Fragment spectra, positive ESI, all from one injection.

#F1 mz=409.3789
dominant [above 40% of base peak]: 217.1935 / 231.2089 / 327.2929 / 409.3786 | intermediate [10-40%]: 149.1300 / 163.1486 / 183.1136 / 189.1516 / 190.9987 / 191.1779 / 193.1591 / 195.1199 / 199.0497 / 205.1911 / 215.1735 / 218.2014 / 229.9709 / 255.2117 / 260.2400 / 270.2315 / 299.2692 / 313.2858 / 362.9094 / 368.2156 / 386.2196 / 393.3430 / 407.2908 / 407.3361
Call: Tentative composition C30H49+. A better scan would help confirm this. Much of the strong signal is not assigned to this ion. Elutes at 473 s.

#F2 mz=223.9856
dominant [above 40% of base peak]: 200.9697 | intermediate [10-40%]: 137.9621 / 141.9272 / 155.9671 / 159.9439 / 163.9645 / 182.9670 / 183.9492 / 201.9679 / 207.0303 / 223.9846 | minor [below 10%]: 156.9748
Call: Likely inorganic or metal-containing ion. A better scan would help confirm this. (p = 0.76). Elutes at 493 s.

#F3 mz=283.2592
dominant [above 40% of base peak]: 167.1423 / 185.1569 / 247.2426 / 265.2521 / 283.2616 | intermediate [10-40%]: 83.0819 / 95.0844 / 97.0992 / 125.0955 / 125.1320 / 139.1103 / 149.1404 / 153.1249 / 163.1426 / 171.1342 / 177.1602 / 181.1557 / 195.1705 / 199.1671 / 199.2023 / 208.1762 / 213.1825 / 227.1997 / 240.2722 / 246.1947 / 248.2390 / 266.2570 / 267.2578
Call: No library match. No confident formula. Small ions: 97.0992 C7H13+. Elutes at 467 s.

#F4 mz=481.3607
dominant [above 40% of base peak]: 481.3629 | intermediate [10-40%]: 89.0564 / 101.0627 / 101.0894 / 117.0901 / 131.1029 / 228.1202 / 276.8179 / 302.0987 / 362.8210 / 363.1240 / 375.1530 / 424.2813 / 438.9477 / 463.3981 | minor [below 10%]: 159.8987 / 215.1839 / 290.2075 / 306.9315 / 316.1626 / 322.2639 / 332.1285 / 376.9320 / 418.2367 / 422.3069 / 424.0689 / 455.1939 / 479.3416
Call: Tentative composition C30H50NaO3+. Another ion of the same compound would help confirm this. Much of the strong signal is not assigned to this ion. Elutes at 483 s.

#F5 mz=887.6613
dominant [above 40% of base peak]: 115.1090 / 173.1532 [C10H21O2+] / 231.1924 [C13H27O3+] | intermediate [10-40%]: 101.0948 [C6H13O+] / 117.0888 / 175.1309 [C9H19O3+] / 189.1434 / 206.1334 / 228.0843 / 232.2029 / 233.1718 [C12H25O4+] / 249.2084 [C13H29O4+] / 273.2048 [C15H29O4+] / 289.2430 / 290.2401 / 294.2115 / 347.1673 / 349.2551 / 385.2162 [C27H29O2+] / 389.2609 / 495.9185 / 609.1888 / 626.7662 / 708.9337 / 750.4337 / 849.1631 / 884.5067 / 887.6667 [C46H95O15+ precursor]
Call: Tentative composition C46H95O15+. A better scan would help confirm this. (p = 0.71). Elutes at 477 s.
Chance of each structure for C46H94O15 [M+H]+: CCCCOCC(C)OCC(C)OCC(C)OCC(C)OCC(C)OCC(C)OCC(C)OCC(C)OCC(C)OCC(C)OCC(C)OCC(C)OCC(C)OCC(C)O 20%; CCCCOC(C)COC(C)COC(C)COC(C)COC(C)COC(C)COC(C)COC(C)COC(C)COC(C)COC(C)COC(C)COC(C)COC(C)CO 17%; other 63%

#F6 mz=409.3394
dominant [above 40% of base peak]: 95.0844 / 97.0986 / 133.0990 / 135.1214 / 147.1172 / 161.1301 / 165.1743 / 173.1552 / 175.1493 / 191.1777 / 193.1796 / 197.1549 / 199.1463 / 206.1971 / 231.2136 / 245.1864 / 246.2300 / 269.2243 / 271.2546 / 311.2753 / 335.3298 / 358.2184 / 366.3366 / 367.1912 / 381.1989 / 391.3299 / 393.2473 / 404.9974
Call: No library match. Candidate ion formulas, none certain: C24H45N2O3+ 0.45. Neutral losses: H2O to 391.3299, HNCO to 366.3366. Small ions: 173.1552 C10H21O2+. Elutes at 470 s.

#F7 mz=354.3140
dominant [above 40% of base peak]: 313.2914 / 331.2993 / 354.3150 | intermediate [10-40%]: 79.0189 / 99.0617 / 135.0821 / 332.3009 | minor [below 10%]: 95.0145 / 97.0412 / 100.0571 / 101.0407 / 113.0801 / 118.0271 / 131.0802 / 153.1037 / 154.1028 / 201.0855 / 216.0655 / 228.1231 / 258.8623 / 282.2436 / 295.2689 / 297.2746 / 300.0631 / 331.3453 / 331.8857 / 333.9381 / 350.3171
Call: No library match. No confident formula. Small ions: 153.1037 C8H13N2O+, 113.0801 C4H9N4+, 97.0412 C4H5N2O+. Elutes at 466 s.

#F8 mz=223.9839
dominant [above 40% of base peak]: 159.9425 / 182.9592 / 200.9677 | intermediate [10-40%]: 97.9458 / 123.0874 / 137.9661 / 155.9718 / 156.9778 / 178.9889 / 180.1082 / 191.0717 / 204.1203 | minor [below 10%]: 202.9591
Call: Likely inorganic or metal-containing ion. A better scan would help confirm this. (p = 0.75). Elutes at 492 s.

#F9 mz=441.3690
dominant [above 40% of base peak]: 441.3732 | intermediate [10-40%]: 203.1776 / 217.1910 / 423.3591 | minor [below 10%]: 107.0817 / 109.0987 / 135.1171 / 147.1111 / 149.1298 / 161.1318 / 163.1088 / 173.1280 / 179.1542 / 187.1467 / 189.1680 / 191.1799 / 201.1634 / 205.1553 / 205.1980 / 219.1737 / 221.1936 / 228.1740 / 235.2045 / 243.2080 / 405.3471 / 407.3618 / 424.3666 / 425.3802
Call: The ion is C30H49O2+. Elutes at 466 s.

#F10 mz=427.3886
dominant [above 40% of base peak]: 427.3923 [C30H51O+ precursor] | intermediate [10-40%]: 95.0839 [C7H11+] / 163.1466 [C12H19+] / 189.1604 / 191.1780 [C14H23+] / 205.1962 [C15H25+] / 207.1725 [C14H23O+] / 219.2088 [C16H27+] / 409.3830 [C30H49+ (H2O lost)] / 410.3871 | minor [below 10%]: 81.0675 / 107.0842 [C8H11+] / 109.0997 [C8H13+] / 121.0985 / 123.1152 [C9H15+] / 135.1151 [C10H15+] / 149.1338 [C11H17+] / 161.1298 / 165.1654 [C12H21+] / 175.1468 [C13H19+] / 179.1428 [C12H19O+] / 203.1806 [C15H23+] / 217.1926 [C16H25+] / 220.2126 / 221.1893 [C15H25O+] / 247.2426 [C18H31+] / 273.2217 [C19H29O+] / 287.2707 [C21H35+]
Call: C30H51O+; most likely C30H50O as [M+H]+. No structure assigned. (p = 0.81). Elutes at 471 s.

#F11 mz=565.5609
dominant [above 40% of base peak]: 282.2766 [C18H36NO+] / 310.3060 / 565.5641 [C36H73N2O2+ precursor] | intermediate [10-40%]: 281.2961 [C18H37N2+] / 283.2794 / 299.3041 [C18H39N2O+] / 309.3238 [C20H41N2+] / 311.3076 / 327.3328 [C20H43N2O+] | minor [below 10%]: 101.0712 [C4H9N2O+] / 101.0939 / 115.1070 / 116.1325 / 117.0889 / 190.9017 / 256.2657 [C16H34NO+] / 283.2502 / 286.9310 / 292.2087 / 293.2155 / 300.3040 / 330.8388 / 450.3645 / 485.3792 / 486.3800 / 509.2477 / 548.5712 / 562.9349
Call: The ion is C36H73N2O2+. (p = 1.00). Elutes at 510 s.

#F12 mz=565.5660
dominant [above 40% of base peak]: 282.2781 [C18H36NO+] / 310.3071 [C20H40NO+] / 565.5629 [C36H73N2O2+ precursor] | intermediate [10-40%]: 281.2912 / 299.3084 [C18H39N2O+] / 309.3232 [C20H41N2+] / 328.3424 / 485.3860 | minor [below 10%]: 103.0732 / 146.0790 / 190.8955 / 192.0654 / 193.1387 / 209.1485 / 237.2227 [C16H29O+] / 282.3109 / 282.7351 / 283.2803 / 291.2211 / 298.1856 / 298.3360 / 312.8421 / 327.3262 [C21H43O2+] / 422.8635 / 486.3800 / 561.3947 / 563.3568 / 563.3842
Call: Tentative composition C36H73N2O2+. (p = 0.53). Elutes at 507 s.
Chance of each structure for C36H72N2O2 [M+H]+: N-[2-(hexadecanoylamino)ethyl]octadecanamide, CCCCCCCCCCCCCCCCCC(=O)NCCNC(=O)CCCCCCCCCCCCCCC 15%; other 85%

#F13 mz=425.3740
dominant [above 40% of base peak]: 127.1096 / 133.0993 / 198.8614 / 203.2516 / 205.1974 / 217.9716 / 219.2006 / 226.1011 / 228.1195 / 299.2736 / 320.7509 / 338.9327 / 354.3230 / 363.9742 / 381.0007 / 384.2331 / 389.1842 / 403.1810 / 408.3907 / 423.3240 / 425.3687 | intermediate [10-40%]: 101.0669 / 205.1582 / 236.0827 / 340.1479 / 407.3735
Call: Tentative composition C30H49O+. A better scan would help confirm this. Much of the strong signal is not assigned to this ion. Elutes at 496 s.

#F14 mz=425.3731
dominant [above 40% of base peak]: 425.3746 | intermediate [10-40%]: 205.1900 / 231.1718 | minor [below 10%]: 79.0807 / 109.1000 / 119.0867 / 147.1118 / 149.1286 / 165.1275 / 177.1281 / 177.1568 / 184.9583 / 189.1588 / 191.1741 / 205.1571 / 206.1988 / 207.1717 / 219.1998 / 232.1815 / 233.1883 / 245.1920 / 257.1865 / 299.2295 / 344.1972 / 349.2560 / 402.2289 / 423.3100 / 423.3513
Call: The ion is C30H49O+. A better scan would help confirm this. Elutes at 491 s.

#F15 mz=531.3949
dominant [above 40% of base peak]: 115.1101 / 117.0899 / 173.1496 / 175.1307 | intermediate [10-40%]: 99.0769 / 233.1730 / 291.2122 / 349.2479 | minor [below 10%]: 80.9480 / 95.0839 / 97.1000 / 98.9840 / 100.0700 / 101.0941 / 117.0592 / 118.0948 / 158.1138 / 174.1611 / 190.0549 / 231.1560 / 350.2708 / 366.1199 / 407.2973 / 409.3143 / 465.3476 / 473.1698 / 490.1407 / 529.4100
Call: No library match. No confident formula. Small ions: 174.1611 C8H20N3O+, 97.1000 C7H13+. Elutes at 508 s.

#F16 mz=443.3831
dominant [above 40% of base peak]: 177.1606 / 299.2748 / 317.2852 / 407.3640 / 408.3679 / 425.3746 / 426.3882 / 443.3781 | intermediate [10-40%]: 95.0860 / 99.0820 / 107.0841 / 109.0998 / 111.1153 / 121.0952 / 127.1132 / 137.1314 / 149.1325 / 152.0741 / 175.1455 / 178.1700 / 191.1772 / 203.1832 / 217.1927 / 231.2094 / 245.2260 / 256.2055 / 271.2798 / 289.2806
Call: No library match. Candidate ion formulas, none certain: C25H51N2O4+ 0.58; C30H51O2+ 0.39. The first would be C25H50N2O4 as [M+H]+. Under C25H51N2O4+: fragments: 425.3746 C25H49N2O3+, 407.3640 C25H47N2O2+, 317.2852 C22H37O+, 299.2748 C22H35+, 231.2094 C17H27+, 177.1606 C8H21N2O2+, 175.1455 C8H19N2O2+, 149.1325 C11H17+, 137.1314 C10H17+, 127.1132 C8H15O+, 121.0952 C4H13N2O2+, 111.1153 C8H15+, 109.0998 C8H13+, 107.0841 C8H11+, 99.0820 C6H11O+, 95.0860 C7H11+. Neutral losses: H2O to 425.3746, 2 H2O to 407.3640. Elutes at 492 s.

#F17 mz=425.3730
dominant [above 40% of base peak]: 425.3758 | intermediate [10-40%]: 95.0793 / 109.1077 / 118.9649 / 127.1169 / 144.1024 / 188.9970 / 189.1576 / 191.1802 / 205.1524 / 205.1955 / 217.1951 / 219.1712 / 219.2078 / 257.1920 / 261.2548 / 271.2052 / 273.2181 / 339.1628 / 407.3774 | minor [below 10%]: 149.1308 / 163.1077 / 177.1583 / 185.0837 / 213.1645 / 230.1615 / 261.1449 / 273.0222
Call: The ion is C30H49O+. A better scan would help confirm this. Elutes at 494 s.

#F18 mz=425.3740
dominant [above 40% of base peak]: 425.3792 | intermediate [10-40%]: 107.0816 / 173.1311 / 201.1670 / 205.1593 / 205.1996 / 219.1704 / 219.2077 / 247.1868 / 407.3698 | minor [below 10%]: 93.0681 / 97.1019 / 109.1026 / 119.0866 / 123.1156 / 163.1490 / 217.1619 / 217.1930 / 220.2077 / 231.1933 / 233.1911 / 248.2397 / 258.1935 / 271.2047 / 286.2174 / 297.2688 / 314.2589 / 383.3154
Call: The ion is C30H49O+. A better scan would help confirm this. Elutes at 484 s.

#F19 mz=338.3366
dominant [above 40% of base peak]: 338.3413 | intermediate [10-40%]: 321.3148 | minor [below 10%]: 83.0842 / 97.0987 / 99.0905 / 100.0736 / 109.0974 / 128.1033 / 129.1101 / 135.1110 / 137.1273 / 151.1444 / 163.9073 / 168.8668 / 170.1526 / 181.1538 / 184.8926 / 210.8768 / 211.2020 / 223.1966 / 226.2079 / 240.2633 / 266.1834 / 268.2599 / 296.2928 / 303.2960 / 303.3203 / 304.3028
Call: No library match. No confident formula. Small ions: 135.1110 C5H15N2O2+, 99.0905 C5H11N2+, 83.0842 C6H11+. Elutes at 501 s.

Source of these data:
Sample origin: Homo sapiens
Instrument: maXis
Preparation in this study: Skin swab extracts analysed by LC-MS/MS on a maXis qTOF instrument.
Material: skin swab extract
Data set: skin swabs
